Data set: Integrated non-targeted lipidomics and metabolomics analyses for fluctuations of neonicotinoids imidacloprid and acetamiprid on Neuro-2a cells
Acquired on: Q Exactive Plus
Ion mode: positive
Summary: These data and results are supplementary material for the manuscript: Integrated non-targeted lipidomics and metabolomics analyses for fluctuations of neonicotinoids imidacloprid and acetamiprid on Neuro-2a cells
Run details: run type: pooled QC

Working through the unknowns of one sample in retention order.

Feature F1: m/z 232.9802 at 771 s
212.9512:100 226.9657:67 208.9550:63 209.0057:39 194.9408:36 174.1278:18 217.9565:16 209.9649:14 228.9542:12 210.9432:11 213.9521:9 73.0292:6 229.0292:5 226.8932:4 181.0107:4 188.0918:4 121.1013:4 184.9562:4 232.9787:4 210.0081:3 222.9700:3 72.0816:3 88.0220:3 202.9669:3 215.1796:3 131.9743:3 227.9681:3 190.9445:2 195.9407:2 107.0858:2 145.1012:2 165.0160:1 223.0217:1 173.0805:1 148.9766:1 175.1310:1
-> Not annotated.

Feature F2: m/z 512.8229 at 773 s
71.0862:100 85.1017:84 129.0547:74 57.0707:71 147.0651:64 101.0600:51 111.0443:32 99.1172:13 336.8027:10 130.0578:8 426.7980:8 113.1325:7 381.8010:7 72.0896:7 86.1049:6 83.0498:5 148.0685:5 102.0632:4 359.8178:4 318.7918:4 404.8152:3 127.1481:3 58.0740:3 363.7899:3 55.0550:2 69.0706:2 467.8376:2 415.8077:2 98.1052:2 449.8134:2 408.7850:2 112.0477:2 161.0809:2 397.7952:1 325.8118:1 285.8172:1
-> Fragments with one fitting formula: 113.1325 C8H17+, 101.0600 C5H9O2+, 99.1172 C7H15+, 85.1017 C6H13+, 71.0862 C5H11+, 57.0707 C4H9+.

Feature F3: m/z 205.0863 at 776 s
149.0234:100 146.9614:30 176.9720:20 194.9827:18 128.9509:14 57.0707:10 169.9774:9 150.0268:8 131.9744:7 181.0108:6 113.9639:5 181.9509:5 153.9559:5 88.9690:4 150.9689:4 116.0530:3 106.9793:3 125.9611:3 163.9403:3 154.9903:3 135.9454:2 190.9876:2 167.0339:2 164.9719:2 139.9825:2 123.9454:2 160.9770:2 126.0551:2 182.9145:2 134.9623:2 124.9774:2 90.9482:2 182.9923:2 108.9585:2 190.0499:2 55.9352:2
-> Best ion formula, uncertain: C12H13O3+.
Fragment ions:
- 149.0234 = C8H5O3+ (C4H8 lost)
- 57.0707 = C4H9+ (C8H4O3 lost)

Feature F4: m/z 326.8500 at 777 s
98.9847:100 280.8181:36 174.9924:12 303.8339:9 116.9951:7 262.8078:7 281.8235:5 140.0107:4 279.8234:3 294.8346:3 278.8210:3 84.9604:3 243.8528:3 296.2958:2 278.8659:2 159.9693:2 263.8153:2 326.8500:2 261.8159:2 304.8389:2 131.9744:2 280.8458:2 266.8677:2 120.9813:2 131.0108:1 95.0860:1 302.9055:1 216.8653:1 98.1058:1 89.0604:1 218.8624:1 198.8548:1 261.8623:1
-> Reads as inorganic or metal-containing ion.

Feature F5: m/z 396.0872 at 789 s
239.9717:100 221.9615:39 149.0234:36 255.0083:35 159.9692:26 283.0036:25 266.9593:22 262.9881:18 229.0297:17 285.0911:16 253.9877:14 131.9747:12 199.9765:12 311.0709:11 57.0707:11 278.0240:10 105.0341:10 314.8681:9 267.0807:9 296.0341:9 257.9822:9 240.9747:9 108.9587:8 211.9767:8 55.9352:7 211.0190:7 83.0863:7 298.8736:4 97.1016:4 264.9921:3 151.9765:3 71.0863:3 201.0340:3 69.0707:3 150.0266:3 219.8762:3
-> Fragments with one fitting formula: 83.0863 C6H11+, 57.0707 C4H9+.

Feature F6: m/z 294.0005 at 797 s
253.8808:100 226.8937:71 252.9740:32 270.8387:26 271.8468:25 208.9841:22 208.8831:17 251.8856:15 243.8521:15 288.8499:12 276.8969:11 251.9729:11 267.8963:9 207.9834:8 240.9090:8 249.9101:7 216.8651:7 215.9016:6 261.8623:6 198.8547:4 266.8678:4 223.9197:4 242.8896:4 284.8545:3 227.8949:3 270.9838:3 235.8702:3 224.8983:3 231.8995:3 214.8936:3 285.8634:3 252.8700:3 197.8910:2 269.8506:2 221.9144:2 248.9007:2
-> Reads as inorganic or metal-containing ion.

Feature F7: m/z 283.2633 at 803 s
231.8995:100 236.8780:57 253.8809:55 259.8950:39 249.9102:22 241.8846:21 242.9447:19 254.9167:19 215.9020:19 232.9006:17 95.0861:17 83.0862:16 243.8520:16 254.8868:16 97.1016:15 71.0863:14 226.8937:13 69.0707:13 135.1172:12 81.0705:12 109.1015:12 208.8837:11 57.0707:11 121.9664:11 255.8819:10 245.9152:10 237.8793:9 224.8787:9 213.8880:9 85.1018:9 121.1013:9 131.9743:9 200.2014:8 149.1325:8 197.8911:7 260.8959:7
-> Best ion formula, uncertain: C18H35O2+. Much of the strong signal is not assigned to this ion.

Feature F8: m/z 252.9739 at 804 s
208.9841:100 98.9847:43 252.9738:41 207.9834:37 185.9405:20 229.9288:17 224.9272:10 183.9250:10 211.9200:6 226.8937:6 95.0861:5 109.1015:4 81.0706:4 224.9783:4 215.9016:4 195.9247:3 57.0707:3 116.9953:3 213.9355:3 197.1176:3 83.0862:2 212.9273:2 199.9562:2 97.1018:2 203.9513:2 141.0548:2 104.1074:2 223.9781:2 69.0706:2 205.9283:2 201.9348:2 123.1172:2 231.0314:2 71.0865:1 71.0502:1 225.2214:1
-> Reads as inorganic or metal-containing ion.

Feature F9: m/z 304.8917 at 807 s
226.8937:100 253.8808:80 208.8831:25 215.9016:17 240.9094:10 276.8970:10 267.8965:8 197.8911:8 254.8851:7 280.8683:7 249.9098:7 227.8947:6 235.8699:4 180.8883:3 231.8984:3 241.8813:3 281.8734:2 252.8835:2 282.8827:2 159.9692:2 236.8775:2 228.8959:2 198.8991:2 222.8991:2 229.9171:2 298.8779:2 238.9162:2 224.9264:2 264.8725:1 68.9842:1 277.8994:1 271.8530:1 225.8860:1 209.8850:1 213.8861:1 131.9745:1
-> Reads as inorganic or metal-containing ion.

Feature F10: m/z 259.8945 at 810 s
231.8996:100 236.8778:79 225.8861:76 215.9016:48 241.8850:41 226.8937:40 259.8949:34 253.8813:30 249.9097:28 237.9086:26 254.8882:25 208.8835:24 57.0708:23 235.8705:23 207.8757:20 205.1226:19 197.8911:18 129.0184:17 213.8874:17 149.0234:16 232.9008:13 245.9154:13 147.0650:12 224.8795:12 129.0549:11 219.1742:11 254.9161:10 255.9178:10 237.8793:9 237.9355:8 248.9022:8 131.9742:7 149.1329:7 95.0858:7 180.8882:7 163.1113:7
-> Reads as inorganic or metal-containing ion.

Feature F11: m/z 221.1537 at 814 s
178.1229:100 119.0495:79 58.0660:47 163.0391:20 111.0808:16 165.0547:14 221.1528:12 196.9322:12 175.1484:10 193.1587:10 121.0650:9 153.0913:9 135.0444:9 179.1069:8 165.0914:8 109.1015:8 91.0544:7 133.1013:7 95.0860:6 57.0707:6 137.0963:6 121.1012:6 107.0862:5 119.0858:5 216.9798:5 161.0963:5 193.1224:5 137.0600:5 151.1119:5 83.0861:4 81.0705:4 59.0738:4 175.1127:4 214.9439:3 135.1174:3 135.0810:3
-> C14H21O2+; most likely C14H20O2 as [M+H]+. No structure assigned. Much of the strong signal is not assigned to this ion.

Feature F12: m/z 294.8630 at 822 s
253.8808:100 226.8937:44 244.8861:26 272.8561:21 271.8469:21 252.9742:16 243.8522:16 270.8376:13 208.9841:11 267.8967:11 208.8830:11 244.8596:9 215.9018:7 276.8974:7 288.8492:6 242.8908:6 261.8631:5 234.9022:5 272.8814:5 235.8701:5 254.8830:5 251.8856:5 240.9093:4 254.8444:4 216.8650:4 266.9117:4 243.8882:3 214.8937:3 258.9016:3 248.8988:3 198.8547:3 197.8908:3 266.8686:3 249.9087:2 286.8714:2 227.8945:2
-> Reads as inorganic or metal-containing ion.

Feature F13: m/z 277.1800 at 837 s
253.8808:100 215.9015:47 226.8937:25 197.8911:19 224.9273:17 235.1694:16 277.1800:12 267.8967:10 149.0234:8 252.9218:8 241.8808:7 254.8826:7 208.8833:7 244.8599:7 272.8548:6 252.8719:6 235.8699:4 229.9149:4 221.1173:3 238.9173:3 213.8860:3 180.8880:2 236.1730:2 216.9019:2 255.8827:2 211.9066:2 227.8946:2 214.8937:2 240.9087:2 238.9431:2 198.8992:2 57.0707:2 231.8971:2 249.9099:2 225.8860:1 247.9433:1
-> Best ion formula, uncertain: C17H25O3+. Much of the strong signal is not assigned to this ion.

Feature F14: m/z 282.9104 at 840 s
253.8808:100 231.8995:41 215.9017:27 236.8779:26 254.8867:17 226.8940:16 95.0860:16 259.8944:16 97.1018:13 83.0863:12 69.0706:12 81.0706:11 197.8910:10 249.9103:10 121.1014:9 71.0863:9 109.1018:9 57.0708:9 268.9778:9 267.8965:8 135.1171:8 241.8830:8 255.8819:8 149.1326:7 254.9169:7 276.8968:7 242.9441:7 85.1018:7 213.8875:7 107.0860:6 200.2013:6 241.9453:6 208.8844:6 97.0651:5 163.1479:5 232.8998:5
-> Reads as inorganic or metal-containing ion.

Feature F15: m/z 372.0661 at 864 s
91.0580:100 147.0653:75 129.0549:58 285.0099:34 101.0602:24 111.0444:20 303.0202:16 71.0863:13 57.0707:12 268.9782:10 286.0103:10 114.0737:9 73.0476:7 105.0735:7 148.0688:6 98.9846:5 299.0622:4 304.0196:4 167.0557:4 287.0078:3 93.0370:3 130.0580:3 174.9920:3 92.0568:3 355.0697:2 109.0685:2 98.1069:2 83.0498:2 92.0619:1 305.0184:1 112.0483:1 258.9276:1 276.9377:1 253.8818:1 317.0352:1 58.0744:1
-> Formula candidates: C15H19NO6PS+, score 0.52. If right, neutral C15H18NO6PS, [M+H]+. If C15H19NO6PS+: main product ions: 304.0196 C14H11NO3PS+, 129.0549 C6H9O3+, 111.0444 C6H7O2+, 105.0735 C5H13S+, 101.0602 C5H9O2+, 98.9846 H4O4P+, 91.0580 C4H11S+, 71.0863 C5H11+, 57.0707 C4H9+.

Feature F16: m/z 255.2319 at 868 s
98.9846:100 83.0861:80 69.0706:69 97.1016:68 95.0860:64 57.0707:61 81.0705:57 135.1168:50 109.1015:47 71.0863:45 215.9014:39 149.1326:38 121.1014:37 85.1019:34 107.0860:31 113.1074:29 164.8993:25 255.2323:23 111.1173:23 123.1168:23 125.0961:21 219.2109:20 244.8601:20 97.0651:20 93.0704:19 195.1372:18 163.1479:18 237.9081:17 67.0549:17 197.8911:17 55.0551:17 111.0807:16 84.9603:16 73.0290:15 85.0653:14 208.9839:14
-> The ion is C16H31O2+.
Fragment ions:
- 255.2323 = C16H31O2+ (precursor)
- 219.2109 = C16H27+ (2 H2O lost)
- 135.1168 = C10H15+ (C6H16O2 lost)
- 125.0961 = C8H13O+ (C8H18O lost)
- 123.1168 = C9H15+ (C7H16O2 lost)
- 121.1014 = C9H13+ (C7H18O2 lost)
- 111.1173 = C8H15+ (C8H16O2 lost)
- 111.0807 = C7H11O+ (C9H20O lost)
- 109.1015 = C8H13+ (C8H18O2 lost)
- 107.0860 = C8H11+ (C8H20O2 lost)
- 97.1016 = C7H13+ (C9H18O2 lost)
- 97.0651 = C6H9O+ (C10H22O lost)
- 95.0860 = C7H11+ (C9H20O2 lost)
- 93.0704 = C7H9+ (C9H22O2 lost)
- 85.1019 = C6H13+ (C10H18O2 lost)
- 85.0653 = C5H9O+ (C11H22O lost)
- 83.0861 = C6H11+ (C10H20O2 lost)
- 81.0705 = C6H9+ (C10H22O2 lost)
- 73.0290 = C3H5O2+ (C13H26 lost)
- 71.0863 = C5H11+ (C11H20O2 lost)
- 69.0706 = C5H9+ (C11H22O2 lost)
- 67.0549 = C5H7+ (C11H24O2 lost)
- 57.0707 = C4H9+ (C12H22O2 lost)
- 55.0551 = C4H7+
